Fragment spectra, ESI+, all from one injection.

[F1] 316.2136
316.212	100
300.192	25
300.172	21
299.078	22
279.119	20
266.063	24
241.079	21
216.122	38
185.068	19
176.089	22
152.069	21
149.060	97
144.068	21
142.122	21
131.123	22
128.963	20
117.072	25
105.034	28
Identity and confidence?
Tentative composition C16H30NO5+. This scan alone may not settle the call. Elutes at 111 s.

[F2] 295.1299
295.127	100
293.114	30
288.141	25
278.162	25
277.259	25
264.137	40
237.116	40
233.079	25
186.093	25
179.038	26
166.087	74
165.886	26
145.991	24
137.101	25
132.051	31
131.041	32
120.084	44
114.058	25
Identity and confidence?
[M+H]+ of C14H18N2O5; best candidate, uncertain: Glutamylphenylalanine, NC(CCC(=O)NC(Cc1ccccc1)C(=O)O)C(=O)O. Much of the strong signal is not assigned to this ion. Elutes at 112 s.

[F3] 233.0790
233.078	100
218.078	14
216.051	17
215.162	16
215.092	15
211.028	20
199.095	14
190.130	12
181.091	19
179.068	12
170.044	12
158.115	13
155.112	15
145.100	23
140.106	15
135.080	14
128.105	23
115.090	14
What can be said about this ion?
Tentative composition C11H14NaO4+. Another ion of the same compound would help confirm this. Much of the strong signal is not assigned to this ion. Elutes at 111 s.

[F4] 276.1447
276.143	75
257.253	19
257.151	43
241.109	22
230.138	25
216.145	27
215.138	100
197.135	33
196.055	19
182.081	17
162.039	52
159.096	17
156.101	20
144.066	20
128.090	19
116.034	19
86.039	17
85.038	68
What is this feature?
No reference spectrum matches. Formula candidates: C13H18N5O2+ (score 0.33, explains 56%). Precursor loses H2O + NH3 to 241.109, CH2O2 to 230.138. Fragments with one fitting formula: 85.038 C3H5N2O+. Elutes at 114 s.

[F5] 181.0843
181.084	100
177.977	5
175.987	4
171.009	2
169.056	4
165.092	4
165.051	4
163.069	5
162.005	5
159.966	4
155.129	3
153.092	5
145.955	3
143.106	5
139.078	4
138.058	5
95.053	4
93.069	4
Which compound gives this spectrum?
Tentative composition C8H14NaO3+. Another ion of the same compound would help confirm this. Elutes at 101 s.

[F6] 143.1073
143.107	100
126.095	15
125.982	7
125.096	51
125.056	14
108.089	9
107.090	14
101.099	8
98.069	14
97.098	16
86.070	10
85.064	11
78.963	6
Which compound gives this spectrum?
Ion formula C8H15O2+; adduct and structure open. This scan alone may not settle the call. Elutes at 97 s.

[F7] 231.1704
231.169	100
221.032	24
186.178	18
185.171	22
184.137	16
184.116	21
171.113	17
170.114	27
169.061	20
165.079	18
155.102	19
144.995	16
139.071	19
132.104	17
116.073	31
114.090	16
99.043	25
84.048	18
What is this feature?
Tentative composition C11H23N2O3+. This scan alone may not settle the call. Much of the strong signal is not assigned to this ion. Elutes at 103 s.

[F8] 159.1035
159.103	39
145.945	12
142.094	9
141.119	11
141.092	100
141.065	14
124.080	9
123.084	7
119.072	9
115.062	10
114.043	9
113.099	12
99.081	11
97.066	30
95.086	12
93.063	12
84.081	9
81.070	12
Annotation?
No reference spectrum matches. Formula: undetermined. Precursor loses H2O to 141.092, CH2O2 to 113.099. Fragments with one fitting formula: 84.081 C5H10N+. Elutes at 100 s.

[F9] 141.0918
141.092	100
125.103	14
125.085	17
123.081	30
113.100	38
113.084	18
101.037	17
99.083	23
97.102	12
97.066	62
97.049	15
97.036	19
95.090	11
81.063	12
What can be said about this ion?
Tentative composition C8H13O2+. Elutes at 102 s.

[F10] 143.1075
143.108	91	C8H15O2+ precursor
127.062	13
125.098	100	C8H13O+
124.085	25
113.095	30	C7H13O+
81.074	31
What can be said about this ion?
Likely formula C8H14O2 ([M+H]+, ion C8H15O2+). Elutes at 108 s.
Ranked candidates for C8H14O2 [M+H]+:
  0.25 CCCC1CCCC(=O)O1
  0.09 6-ethyl-5-methylideneoxan-2-ol, C=C1CCC(O)OC1CC
  0.04 1-(2-methyloxolan-2-yl)propan-1-one, CCC(=O)C1(C)CCCO1
  0.62 something else

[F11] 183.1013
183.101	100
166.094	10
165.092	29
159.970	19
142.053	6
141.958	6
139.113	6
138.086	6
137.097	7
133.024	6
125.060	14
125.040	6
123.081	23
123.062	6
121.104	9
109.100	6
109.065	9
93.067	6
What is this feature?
Ion formula C10H15O3+; adduct and structure open. Elutes at 111 s.

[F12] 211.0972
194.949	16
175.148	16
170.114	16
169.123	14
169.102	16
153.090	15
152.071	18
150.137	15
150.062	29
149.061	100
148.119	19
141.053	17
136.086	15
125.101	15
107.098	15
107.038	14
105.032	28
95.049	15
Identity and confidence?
Tentative composition C11H15O4+. Elutes at 97 s.

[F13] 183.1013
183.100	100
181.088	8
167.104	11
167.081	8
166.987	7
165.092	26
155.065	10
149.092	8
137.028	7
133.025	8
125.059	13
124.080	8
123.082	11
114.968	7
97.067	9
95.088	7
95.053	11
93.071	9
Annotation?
Ion formula C10H15O3+; adduct and structure open. Elutes at 109 s.

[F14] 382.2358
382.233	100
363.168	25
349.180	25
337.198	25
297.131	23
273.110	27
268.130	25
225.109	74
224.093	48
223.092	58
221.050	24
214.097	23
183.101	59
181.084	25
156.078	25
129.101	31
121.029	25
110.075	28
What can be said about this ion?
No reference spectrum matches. Formula: undetermined. Elutes at 115 s.

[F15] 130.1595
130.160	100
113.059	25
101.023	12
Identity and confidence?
Tentative composition C8H20N+. This scan alone may not settle the call. Elutes at 116 s.

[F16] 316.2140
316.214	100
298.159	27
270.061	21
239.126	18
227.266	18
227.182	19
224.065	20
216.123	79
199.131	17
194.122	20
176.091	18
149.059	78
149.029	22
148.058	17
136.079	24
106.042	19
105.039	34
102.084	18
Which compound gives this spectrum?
Tentative composition C16H30NO5+. This scan alone may not settle the call. Elutes at 114 s.

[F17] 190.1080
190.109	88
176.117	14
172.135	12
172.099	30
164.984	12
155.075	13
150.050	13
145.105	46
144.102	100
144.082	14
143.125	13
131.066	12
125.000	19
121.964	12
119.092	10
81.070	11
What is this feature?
Tentative composition C8H16NO4+. Elutes at 118 s.

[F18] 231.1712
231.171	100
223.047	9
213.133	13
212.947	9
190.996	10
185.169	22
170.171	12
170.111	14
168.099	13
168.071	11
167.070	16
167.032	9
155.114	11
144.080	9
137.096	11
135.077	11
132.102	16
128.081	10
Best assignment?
Tentative composition C11H23N2O3+. This scan alone may not settle the call. Elutes at 104 s.

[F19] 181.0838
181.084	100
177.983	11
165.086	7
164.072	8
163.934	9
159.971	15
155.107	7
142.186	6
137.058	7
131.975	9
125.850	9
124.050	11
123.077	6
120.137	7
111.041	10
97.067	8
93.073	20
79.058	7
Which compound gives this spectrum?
Ion formula C8H14NaO3+; adduct and structure open. Another ion of the same compound would help confirm this. Elutes at 99 s.

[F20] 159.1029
159.101	47	C8H15O3+ precursor
143.097	4
143.073	7
142.097	8
141.092	100	C8H13O2+
140.083	7
124.087	9
123.086	6
118.088	9
114.102	7
114.055	8
113.099	11
99.081	13	C6H11O+
98.071	8
97.065	36	C6H9O+
95.088	8
92.889	9
85.015	6
What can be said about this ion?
Likely formula C8H14O3 ([M+H]+, ion C8H15O3+). This scan alone may not settle the call. Elutes at 102 s.
Ranked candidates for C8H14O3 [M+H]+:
  0.12 6-(hydroxymethyl)-5,5-dimethyloxan-2-one, CC1(C)CCC(=O)OC1CO
  0.03 5-Oxooctanoic acid, CCCC(=O)CCCC(=O)O
  0.03 2-n-Propyl-4-oxopentanoic acid, CCCC(CC(C)=O)C(=O)O
  0.82 something else

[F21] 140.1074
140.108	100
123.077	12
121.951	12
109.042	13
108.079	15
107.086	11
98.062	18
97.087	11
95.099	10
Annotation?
Ion formula C8H14NO+; adduct and structure open. This scan alone may not settle the call. Elutes at 111 s.

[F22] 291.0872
291.085	65	C15H15O6+ precursor
273.069	8
272.183	6
215.127	7
207.065	13	C11H11O4+
205.102	6
188.071	8
179.030	6
165.055	24	C9H9O3+
161.059	16	C10H9O2+
151.034	7
147.042	16
139.040	100	C7H7O3+
130.055	6
128.044	6
124.051	6
123.046	31	C7H7O2+
120.069	6
What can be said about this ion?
Likely formula C15H14O6 ([M+H]+, ion C15H15O6+). Class: Flavonoids. Elutes at 116 s.
Ranked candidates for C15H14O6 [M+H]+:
  0.32 epicatechin, Oc1cc(O)c2c(c1)OC(c1ccc(O)c(O)c1)C(O)C2
  0.06 3`,4,4`,5,7-Pentahydroxyflavan, Oc1cc(O)c2c(c1)OC(c1ccc(O)c(O)c1)CC2O
  0.62 something else

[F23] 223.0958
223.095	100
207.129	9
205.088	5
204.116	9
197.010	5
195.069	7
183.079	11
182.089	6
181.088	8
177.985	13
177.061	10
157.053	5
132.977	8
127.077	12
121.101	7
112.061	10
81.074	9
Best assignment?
Tentative composition C10H16NaO4+. This scan alone may not settle the call. Elutes at 115 s.

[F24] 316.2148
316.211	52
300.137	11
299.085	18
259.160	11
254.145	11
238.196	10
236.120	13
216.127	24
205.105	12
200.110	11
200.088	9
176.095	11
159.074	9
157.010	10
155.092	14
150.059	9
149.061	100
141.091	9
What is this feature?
Tentative composition C16H30NO5+. This scan alone may not settle the call. Elutes at 110 s.

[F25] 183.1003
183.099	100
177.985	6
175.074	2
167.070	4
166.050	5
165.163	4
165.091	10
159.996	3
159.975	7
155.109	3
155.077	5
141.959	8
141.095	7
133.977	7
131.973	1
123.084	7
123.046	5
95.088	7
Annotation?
Ion formula C10H15O3+; adduct and structure open. This scan alone may not settle the call. Elutes at 97 s.

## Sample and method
Source: Homo sapiens
MS platform: maXis
Preparation in this study: Swabs extracted in 50:50 ethanol-water, dried and resuspended with internal standards; UPLC C18 reverse phase, Maxis Impact II QTOF, positive ESI, data-dependent MS/MS.
Time: Week 11
Method: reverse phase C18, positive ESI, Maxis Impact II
Material: skin swab, lower back
Clinical group: healthy
Dataset: Lululemon clothes study
Keywords: clothes, beauty
